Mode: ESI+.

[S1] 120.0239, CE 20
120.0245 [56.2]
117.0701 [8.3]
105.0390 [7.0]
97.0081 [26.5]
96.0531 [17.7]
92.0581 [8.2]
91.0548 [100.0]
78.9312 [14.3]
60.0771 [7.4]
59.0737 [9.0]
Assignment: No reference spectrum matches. No formula scored well. RT = 1.3 min

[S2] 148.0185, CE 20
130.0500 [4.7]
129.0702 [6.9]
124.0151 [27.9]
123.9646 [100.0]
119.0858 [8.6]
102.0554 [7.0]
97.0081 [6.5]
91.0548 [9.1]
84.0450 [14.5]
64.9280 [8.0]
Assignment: Likely inorganic or metal-containing ion. The spectrum may be mixed. RT = 1.3 min

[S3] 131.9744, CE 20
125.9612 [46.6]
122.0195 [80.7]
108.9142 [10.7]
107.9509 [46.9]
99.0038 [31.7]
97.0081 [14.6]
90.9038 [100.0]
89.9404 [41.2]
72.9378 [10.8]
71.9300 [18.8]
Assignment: Likely inorganic or metal-containing ion. RT = 1.3 min

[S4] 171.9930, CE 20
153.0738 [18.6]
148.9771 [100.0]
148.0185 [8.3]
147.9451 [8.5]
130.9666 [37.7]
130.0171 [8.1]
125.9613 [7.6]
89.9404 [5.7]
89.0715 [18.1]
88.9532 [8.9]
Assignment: Likely inorganic or metal-containing ion. RT = 1.3 min

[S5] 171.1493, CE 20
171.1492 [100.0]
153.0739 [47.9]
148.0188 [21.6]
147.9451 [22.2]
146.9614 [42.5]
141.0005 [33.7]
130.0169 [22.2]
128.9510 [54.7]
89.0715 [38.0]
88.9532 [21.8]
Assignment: Ion formula probably C9H19N2O+. The call may need more than this one scan. Some main peaks are unassigned, so the spectrum may be mixed. The spectrum may be mixed. RT = 1.3 min

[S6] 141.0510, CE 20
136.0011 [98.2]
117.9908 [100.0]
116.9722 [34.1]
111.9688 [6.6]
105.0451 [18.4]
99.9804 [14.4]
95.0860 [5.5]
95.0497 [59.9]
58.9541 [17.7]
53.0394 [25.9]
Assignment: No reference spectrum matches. No formula scored well. The spectrum may be mixed. RT = 1.3 min

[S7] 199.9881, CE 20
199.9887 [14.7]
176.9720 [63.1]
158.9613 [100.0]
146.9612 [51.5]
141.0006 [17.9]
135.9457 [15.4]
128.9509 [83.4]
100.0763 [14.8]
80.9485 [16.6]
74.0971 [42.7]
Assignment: Likely inorganic or metal-containing ion. RT = 1.3 min

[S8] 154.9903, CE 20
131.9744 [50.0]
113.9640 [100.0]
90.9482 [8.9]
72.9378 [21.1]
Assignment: Likely inorganic or metal-containing ion. RT = 1.3 min

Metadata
MS platform: Thermo Q Exactive HF hybrid Orbitrap
Study design: Particulate metabolites were measured in surface seawater near the Hawaiian coast during a volcanic eruption. Stations differ in impact from lava-driven upwelling, with one station inside a phytoplankton bloom and another oligotrophic. The study asks how community metabolism differs between them.
Run details: run type: pooled QC; material: Phytoplankton
Dataset: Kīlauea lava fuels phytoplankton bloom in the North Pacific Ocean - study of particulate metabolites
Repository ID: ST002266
